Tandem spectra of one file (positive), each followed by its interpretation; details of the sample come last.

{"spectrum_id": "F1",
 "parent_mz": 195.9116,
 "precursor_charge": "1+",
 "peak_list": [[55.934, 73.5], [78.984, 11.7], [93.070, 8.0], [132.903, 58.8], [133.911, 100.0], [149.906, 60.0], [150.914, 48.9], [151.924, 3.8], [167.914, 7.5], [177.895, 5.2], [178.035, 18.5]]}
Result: Likely inorganic or metal-containing ion.

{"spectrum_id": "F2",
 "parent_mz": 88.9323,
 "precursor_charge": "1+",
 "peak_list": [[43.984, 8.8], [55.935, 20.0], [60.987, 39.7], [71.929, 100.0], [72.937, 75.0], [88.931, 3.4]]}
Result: Likely inorganic or metal-containing ion.

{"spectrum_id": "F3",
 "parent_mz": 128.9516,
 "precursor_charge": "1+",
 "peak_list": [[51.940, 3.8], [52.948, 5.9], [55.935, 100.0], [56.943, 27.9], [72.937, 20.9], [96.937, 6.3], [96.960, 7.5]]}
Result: Likely inorganic or metal-containing ion.

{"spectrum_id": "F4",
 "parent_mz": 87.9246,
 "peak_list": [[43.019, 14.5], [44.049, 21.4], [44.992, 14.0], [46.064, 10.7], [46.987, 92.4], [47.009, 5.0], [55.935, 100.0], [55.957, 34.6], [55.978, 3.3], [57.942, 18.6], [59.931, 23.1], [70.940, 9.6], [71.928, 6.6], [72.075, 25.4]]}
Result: Likely inorganic or metal-containing ion.

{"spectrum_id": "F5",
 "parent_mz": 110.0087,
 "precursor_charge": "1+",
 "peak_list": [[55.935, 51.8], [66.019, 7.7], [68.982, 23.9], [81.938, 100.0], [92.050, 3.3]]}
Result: Likely inorganic or metal-containing ion.

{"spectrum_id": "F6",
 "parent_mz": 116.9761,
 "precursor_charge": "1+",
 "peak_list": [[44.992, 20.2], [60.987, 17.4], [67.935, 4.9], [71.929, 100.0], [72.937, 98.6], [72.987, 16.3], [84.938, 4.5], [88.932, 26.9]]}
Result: Likely inorganic or metal-containing ion.

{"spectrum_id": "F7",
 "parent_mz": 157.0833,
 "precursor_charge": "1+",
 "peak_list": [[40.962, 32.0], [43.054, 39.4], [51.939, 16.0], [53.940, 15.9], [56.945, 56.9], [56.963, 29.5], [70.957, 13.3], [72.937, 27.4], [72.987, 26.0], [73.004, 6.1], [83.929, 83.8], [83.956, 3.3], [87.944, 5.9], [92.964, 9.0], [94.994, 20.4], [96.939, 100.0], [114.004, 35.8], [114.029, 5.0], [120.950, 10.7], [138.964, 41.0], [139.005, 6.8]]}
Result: Likely inorganic or metal-containing ion. A better scan would help confirm this.

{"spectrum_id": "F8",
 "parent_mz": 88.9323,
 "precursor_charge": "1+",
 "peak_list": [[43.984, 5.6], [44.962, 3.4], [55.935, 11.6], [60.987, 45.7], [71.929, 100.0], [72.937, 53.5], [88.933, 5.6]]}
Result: Likely inorganic or metal-containing ion.

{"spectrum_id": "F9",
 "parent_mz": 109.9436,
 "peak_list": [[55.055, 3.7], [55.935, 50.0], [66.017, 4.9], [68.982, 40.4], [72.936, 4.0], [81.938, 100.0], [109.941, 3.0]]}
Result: Likely inorganic or metal-containing ion.

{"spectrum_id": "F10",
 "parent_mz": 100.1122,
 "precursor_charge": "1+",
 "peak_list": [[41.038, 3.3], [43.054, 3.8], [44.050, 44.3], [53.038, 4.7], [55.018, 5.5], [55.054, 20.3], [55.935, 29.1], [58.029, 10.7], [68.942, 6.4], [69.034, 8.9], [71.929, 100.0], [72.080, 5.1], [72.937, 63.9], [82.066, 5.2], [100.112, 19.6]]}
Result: Ion C6H14N+, likely [M+H]+ of C6H13N; structure open. Some main peaks are unassigned, so the spectrum may be mixed.

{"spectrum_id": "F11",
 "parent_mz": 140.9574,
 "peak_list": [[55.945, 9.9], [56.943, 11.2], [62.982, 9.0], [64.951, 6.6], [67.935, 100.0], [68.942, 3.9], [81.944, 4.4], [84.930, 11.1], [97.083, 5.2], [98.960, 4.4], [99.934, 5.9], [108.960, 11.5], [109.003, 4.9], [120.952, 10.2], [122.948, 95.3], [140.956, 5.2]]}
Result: Likely inorganic or metal-containing ion.

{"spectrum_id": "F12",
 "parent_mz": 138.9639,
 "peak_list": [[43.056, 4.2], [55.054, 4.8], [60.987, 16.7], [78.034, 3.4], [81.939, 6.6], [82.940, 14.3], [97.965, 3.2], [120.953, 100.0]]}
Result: Likely inorganic or metal-containing ion.

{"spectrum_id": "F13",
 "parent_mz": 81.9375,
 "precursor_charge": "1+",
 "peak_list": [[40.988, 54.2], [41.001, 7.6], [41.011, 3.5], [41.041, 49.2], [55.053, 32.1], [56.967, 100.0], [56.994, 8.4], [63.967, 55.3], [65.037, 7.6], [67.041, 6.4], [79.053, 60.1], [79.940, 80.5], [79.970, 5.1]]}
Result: Likely inorganic or metal-containing ion.

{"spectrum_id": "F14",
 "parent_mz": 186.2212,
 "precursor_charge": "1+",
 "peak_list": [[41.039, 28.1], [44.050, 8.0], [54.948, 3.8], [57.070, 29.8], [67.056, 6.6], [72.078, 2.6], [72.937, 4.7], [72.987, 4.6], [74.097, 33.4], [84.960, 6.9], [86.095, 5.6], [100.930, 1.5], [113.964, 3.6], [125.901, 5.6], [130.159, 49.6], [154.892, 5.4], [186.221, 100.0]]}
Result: Ion formula probably C12H28N+. The call may need more than this one scan.
Peak assignments: 41.039: C3H5+; 44.050: C2H6N+; 57.070: C4H9+; 74.097: C4H12N+; 130.159: C8H20N+; 186.221: C12H28N+ precursor

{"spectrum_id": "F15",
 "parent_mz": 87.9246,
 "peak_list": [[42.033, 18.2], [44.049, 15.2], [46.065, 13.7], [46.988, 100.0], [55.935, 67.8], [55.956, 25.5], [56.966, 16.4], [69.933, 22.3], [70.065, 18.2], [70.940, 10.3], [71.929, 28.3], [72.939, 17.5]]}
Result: Likely inorganic or metal-containing ion.

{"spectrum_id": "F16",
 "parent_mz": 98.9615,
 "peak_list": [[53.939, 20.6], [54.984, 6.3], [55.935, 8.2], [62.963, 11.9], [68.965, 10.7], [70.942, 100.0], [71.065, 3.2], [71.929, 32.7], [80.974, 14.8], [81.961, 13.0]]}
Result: Likely inorganic or metal-containing ion.

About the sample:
Sample origin: Homo sapiens
MS platform: 6545 Q-TOF LC/MS
Title: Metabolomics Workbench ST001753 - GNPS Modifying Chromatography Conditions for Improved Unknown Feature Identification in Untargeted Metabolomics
